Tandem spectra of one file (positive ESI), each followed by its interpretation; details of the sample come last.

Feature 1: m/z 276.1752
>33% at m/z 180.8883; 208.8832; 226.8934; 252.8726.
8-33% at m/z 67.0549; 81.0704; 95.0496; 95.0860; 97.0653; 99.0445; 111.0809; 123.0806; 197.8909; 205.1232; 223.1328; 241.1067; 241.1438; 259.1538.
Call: By mass alone: 95.0860 C7H11+, 81.0704 C6H9+, 67.0549 C5H7+. No formula scored well. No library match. Retention time: 172 s.

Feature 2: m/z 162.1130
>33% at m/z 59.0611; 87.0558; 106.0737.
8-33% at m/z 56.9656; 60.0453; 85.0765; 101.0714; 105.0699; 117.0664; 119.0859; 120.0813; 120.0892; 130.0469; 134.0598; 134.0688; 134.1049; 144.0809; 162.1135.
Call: Best ion formula, uncertain: C7H16NO3+. Some main peaks are unassigned, so the spectrum may be mixed. Retention time: 172 s.

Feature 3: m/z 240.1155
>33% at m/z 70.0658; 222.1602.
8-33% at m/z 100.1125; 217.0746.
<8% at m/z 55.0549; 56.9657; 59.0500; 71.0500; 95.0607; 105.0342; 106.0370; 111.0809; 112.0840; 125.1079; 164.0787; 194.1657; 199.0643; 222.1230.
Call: By mass alone: 100.1125 C6H14N+, 70.0658 C4H8N+. No formula scored well. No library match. Retention time: 172 s.

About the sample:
Source given for the study: chemicals
Acquired on: Q Exactive Plus
Study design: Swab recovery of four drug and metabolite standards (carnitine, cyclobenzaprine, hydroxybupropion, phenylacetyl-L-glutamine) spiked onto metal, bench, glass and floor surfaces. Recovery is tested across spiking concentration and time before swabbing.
Material: carnitine
Setting: Glass surface
Time: 10080 min
Dose: 10 uM
Study: Swabbing Project Massive Documents data
Accession: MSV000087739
